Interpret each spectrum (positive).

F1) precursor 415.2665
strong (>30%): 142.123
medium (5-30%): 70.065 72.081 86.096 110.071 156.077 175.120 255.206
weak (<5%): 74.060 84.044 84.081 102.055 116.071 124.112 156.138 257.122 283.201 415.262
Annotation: Fragments with one fitting formula: 156.077 C6H10N3O2+, 142.123 C8H16NO+, 110.071 C5H8N3+, 86.096 C5H12N+, 72.081 C4H10N+, 70.065 C4H8N+. Ranked ion formulas (unconfirmed): C18H35N6O5+, score 0.23. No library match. Observed at 157 s.

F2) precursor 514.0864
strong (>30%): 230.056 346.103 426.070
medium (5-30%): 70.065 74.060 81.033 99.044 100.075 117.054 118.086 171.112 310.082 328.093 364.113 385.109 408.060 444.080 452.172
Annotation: Likely formula C19H20N3O12P ([M+H]+, ion C19H21N3O12P+). Observed at 158 s.
Ranked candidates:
C=C(OP(=O)(O)OCC(O)C(O)C(O)Cn1c2nc(=O)[nH]c(=O)c-2cc2ccc(O)cc21)C(=O)O as [M+H]+: 0.17
O=C(O)C(O)COP(=O)(O)OCC(O)C(O)C(O)Cn1c2cc(=O)ccc-2cc2c(=O)[nH]c(=O)[nH]c21 as [M+H-H2O]+: 0.07
something else: 0.76
Peak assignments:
70.065 = C4H8N+
74.060 = C3H8NO+
81.033 = C5H5O+
99.044 = C5H7O2+
100.075 = C5H10NO+
117.054 = C5H9O3+
118.086 = C5H12NO2+
171.112 = C8H15N2O2+
230.056 = C11H8N3O3+
310.082 = C16H12N3O4+
328.093 = C16H14N3O5+
346.103 = C16H16N3O6+
364.113 = C16H18N3O7+
408.060 = C16H15N3O8P+
426.070 = C16H17N3O9P+
444.080 = C16H19N3O10P+

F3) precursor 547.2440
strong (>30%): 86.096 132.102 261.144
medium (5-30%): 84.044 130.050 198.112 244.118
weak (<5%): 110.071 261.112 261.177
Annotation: Ranked ion formulas (unconfirmed): C31H35N2O7+, score 0.55; C23H39N4O9S+, score 0.11. Top candidate: [M+H]+ of C31H34N2O7. If C31H35N2O7+: fragment formulas: 261.144 C11H21N2O5+, 244.118 C11H18NO5+, 198.112 C10H16NO3+, 132.102 C6H14NO2+, 130.050 C5H8NO3+, 86.096 C5H12N+, 84.044 C4H6NO+. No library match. Observed at 158 s.

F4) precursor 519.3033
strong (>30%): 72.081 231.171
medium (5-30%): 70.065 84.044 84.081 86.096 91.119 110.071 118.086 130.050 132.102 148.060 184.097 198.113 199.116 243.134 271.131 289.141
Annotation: Fragments with one fitting formula: 132.102 C6H14NO2+, 130.050 C5H8NO3+, 118.086 C5H12NO2+, 110.071 C5H8N3+, 86.096 C5H12N+, 84.081 C5H10N+, 84.044 C4H6NO+, 72.081 C4H10N+, 70.065 C4H8N+. No confident formula. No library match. Observed at 160 s.

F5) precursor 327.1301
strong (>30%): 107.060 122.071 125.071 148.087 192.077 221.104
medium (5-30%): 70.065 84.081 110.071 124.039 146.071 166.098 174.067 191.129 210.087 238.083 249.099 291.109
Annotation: Tentative composition C13H19N4O6+. Observed at 162 s.
Peak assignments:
70.065 = C4H8N+
84.081 = C5H10N+
107.060 = C6H7N2+
110.071 = C5H8N3+
122.071 = C6H8N3+
124.039 = C6H6NO2+
125.071 = C6H9N2O+
146.071 = C8H8N3+
148.087 = C8H10N3+
166.098 = C8H12N3O+
174.067 = C9H8N3O+
191.129 = C10H15N4+
192.077 = C9H10N3O2+
210.087 = C9H12N3O3+
221.104 = C10H13N4O2+
249.099 = C11H13N4O3+
291.109 = C13H15N4O4+

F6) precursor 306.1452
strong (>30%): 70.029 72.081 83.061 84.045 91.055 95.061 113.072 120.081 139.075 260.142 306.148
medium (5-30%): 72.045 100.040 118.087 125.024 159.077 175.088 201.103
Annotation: Fragments with one fitting formula: 95.061 C5H7N2+, 91.055 C7H7+, 84.045 C4H6NO+, 83.061 C4H7N2+, 72.081 C4H10N+, 72.045 C3H6NO+, 70.029 C3H4NO+. No confident formula. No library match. Observed at 162 s.

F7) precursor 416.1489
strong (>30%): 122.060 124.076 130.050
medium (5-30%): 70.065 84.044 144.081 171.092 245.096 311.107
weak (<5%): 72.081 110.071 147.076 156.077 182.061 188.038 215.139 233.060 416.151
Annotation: Ranked ion formulas (unconfirmed): C17H26N3O7S+, score 0.80; C20H23ClN5O3+, score 0.15. Top candidate: [M+H]+ of C17H25N3O7S. If C17H26N3O7S+: assigned ions: 245.096 C10H17N2O3S+, 171.092 C11H11N2+, 147.076 C5H11N2O3+, 144.081 C10H10N+, 130.050 C5H8NO3+, 124.076 C7H10NO+, 122.060 C7H8NO+, 110.071 C5H8N3+, 84.044 C4H6NO+, 70.065 C4H8N+. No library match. Observed at 163 s.

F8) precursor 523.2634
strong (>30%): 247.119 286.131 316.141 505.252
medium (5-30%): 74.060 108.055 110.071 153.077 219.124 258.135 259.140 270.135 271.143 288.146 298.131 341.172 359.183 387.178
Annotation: Mass differences fit H2O to 505.252. Fragments with one fitting formula: 153.077 C6H9N4O+, 110.071 C5H8N3+, 108.055 C5H6N3+, 74.060 C3H8NO+. Ranked ion formulas (unconfirmed): C22H35N8O7+, score 0.08. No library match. Observed at 163 s.

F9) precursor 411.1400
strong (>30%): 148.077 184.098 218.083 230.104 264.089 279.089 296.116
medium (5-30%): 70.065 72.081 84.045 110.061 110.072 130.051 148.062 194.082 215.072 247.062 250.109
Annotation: Fragments with one fitting formula: 148.062 C6H6N5+, 110.061 C6H8NO+, 84.045 C4H6NO+, 72.081 C4H10N+, 70.065 C4H8N+. No confident formula. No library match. Observed at 164 s.

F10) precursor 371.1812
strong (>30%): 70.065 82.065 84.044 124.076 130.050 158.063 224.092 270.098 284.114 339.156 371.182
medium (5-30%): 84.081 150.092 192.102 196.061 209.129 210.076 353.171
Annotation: Tentative composition C17H27N2O7+. Observed at 165 s.
Peak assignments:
70.065 = C4H8N+
82.065 = C5H8N+
84.044 = C4H6NO+
84.081 = C5H10N+
124.076 = C7H10NO+
130.050 = C5H8NO3+
150.092 = C9H12NO+
192.102 = C11H14NO2+
196.061 = C9H10NO4+
209.129 = C11H17N2O2+
210.076 = C10H12NO4+
224.092 = C11H14NO4+
270.098 = C12H16NO6+
284.114 = C13H18NO6+
339.156 = C16H23N2O6+
353.171 = C17H25N2O6+
371.182 = C17H27N2O7+ (precursor)

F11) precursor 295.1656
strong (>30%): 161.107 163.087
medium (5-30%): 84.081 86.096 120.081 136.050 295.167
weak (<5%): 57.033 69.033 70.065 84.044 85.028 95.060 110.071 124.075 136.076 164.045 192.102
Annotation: Tentative composition C15H23N2O4+. Observed at 165 s.
Peak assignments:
57.033 = C3H5O+
84.044 = C4H6NO+
84.081 = C5H10N+
86.096 = C5H12N+
95.060 = C5H7N2+
120.081 = C8H10N+
161.107 = C10H13N2+
163.087 = C9H11N2O+
295.167 = C15H23N2O4+ (precursor)

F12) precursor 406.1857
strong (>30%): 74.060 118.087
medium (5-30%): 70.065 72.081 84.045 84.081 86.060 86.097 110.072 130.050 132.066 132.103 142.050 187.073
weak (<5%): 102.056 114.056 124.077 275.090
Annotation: Fragments with one fitting formula: 142.050 C6H8NO3+, 130.050 C5H8NO3+, 86.097 C5H12N+, 86.060 C4H8NO+, 84.081 C5H10N+, 84.045 C4H6NO+, 74.060 C3H8NO+, 72.081 C4H10N+, 70.065 C4H8N+. No confident formula. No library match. Observed at 168 s.

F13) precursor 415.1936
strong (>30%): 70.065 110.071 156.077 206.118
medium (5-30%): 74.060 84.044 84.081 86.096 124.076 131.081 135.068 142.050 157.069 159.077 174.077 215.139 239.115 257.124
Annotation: Fragments with one fitting formula: 159.077 C6H11N2O3+, 156.077 C6H10N3O2+, 142.050 C6H8NO3+, 131.081 C5H11N2O2+, 124.076 C7H10NO+, 110.071 C5H8N3+, 86.096 C5H12N+, 84.081 C5H10N+, 84.044 C4H6NO+, 74.060 C3H8NO+, 70.065 C4H8N+. Ranked ion formulas (unconfirmed): C16H27N6O7+, score 0.20. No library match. Observed at 168 s.

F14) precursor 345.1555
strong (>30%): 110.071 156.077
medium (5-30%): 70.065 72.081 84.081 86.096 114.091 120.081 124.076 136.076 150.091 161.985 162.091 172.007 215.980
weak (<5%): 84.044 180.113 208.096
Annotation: Likely formula C17H20N4O4 ([M+H]+, ion C17H21N4O4+). Class: Carboxylic acids and derivatives. Observed at 169 s.
Ranked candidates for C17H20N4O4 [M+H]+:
CC(=O)NC(Cc1ccccc1)C(=O)NC(Cc1cnc[nH]1)C(=O)O (in silico): 0.08
CC(=O)NC(Cc1cnc[nH]1)C(=O)NC(Cc1ccccc1)C(=O)O: 0.07
something else: 0.85
Peak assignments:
70.065 = C4H8N+
72.081 = C4H10N+
84.044 = C4H6NO+
84.081 = C5H10N+
86.096 = C5H12N+
110.071 = C5H8N3+
114.091 = C6H12NO+
120.081 = C8H10N+
124.076 = C7H10NO+
136.076 = C8H10NO+
150.091 = C9H12NO+
156.077 = C6H10N3O2+
162.091 = C10H12NO+
180.113 = C9H14N3O+
208.096 = C11H14NO3+

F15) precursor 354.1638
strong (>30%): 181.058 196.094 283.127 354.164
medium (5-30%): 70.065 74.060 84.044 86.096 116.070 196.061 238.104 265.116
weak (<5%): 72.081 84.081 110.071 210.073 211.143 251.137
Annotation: Tentative composition C14H25N3NaO6+. This ion alone may not settle the call. Observed at 169 s.
Peak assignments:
70.065 = C4H8N+
72.081 = C4H10N+
74.060 = C3H8NO+
84.044 = C4H6NO+
84.081 = C5H10N+
86.096 = C5H12N+
116.070 = C5H10NO2+
181.058 = C6H10N2NaO3+
196.061 = C9H10NO4+
196.094 = C8H15NNaO3+
265.116 = C11H18N2NaO4+
354.164 = C14H25N3NaO6+ (precursor)

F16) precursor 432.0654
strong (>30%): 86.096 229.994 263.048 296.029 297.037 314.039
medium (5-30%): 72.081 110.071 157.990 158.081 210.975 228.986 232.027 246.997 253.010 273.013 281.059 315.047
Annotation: Mass differences fit C8H13NO5 to 228.986. Fragments with one fitting formula: 158.081 C7H12NO3+, 110.071 C5H8N3+, 86.096 C5H12N+, 72.081 C4H10N+. No confident formula. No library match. Observed at 169 s.

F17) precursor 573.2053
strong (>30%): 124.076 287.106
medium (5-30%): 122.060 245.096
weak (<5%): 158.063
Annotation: The ion at 287.106 would be the monomer if this is a proton-bound dimer. Fragments with one fitting formula: 124.076 C7H10NO+, 122.060 C7H8NO+. Ranked ion formulas (unconfirmed): C32H33N2O6S+, score 0.17. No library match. Observed at 170 s.

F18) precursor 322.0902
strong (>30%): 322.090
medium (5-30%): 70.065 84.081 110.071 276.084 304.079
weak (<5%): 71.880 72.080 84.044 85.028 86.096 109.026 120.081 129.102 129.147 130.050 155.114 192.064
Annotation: Tentative composition C13H17NNaO7+. Observed at 170 s.
Peak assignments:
70.065 = C4H8N+
72.080 = C4H10N+
84.044 = C4H6NO+
84.081 = C5H10N+
85.028 = C4H5O2+
86.096 = C5H12N+
109.026 = C4H6NaO2+
120.081 = C8H10N+
130.050 = C5H8NO3+
192.064 = C8H11NNaO3+
276.084 = C12H15NNaO5+
304.079 = C13H15NNaO6+
322.090 = C13H17NNaO7+ (precursor)

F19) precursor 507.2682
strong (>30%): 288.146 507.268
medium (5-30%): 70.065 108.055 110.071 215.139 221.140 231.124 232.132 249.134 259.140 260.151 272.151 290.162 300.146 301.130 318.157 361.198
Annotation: Fragments with one fitting formula: 110.071 C5H8N3+, 108.055 C5H6N3+, 70.065 C4H8N+. No confident formula. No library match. Observed at 170 s.

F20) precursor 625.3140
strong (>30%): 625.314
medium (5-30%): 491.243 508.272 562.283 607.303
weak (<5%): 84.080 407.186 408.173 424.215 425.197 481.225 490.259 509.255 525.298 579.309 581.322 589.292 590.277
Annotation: Mass differences fit H2O to 607.303, H2O + NH3 to 590.277, 2 H2O to 589.292, CH2O2 to 579.309. Fragments with one fitting formula: 84.080 C5H10N+. No confident formula. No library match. Observed at 171 s.

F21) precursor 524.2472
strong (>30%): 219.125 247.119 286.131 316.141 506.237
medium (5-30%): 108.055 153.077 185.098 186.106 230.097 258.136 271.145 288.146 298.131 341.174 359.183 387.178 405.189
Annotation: Fragments with one fitting formula: 153.077 C6H9N4O+, 108.055 C5H6N3+. No confident formula. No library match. Observed at 171 s.

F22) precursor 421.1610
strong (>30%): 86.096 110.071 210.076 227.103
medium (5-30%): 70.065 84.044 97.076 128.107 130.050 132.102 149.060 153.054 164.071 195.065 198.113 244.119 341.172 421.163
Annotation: Fragments with one fitting formula: 153.054 C8H9O3+, 132.102 C6H14NO2+, 130.050 C5H8NO3+, 128.107 C7H14NO+, 110.071 C5H8N3+, 97.076 C5H9N2+, 86.096 C5H12N+, 84.044 C4H6NO+, 70.065 C4H8N+. No confident formula. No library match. Observed at 172 s.

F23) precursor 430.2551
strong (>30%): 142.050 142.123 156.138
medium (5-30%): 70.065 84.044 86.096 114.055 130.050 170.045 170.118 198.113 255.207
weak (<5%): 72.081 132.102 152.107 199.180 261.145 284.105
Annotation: Tentative composition C20H36N3O7+. Observed at 172 s.
Peak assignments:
70.065 = C4H8N+
84.044 = C4H6NO+
86.096 = C5H12N+
114.055 = C5H8NO2+
130.050 = C5H8NO3+
142.050 = C6H8NO3+
142.123 = C8H16NO+
156.138 = C9H18NO+
170.045 = C7H8NO4+
170.118 = C9H16NO2+
198.113 = C10H16NO3+
255.207 = C14H27N2O2+

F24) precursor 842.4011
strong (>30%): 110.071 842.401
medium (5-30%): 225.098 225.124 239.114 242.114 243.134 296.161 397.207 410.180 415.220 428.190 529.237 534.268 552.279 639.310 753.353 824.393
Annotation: Fragments with one fitting formula: 110.071 C5H8N3+. No confident formula. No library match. Observed at 173 s.

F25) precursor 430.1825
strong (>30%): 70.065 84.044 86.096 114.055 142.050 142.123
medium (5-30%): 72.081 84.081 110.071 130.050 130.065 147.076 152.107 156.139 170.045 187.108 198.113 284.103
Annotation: Ranked ion formulas (unconfirmed): C18H28N3O9+, score 0.54. Top candidate: [M+H]+ of C18H27N3O9. If C18H28N3O9+: fragment formulas: 284.103 C15H14N3O3+, 198.113 C10H16NO3+, 187.108 C8H15N2O3+, 170.045 C7H8NO4+, 156.139 C9H18NO+, 152.107 C9H14NO+, 147.076 C5H11N2O3+, 142.123 C8H16NO+, 142.050 C6H8NO3+, 130.065 C9H8N+, 130.050 C5H8NO3+, 114.055 C5H8NO2+, 110.071 C5H8N3+, 86.096 C5H12N+, 84.081 C5H10N+, 84.044 C4H6NO+, 72.081 C4H10N+, 70.065 C4H8N+. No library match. Observed at 173 s.

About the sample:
Species: Amycolatopsis japonicum
MS platform: Orbitrap ID-X
Preparation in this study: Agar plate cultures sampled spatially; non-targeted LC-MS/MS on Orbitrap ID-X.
Setting: agar plate
Genotype: EDDS gene deletion mutant
Dataset: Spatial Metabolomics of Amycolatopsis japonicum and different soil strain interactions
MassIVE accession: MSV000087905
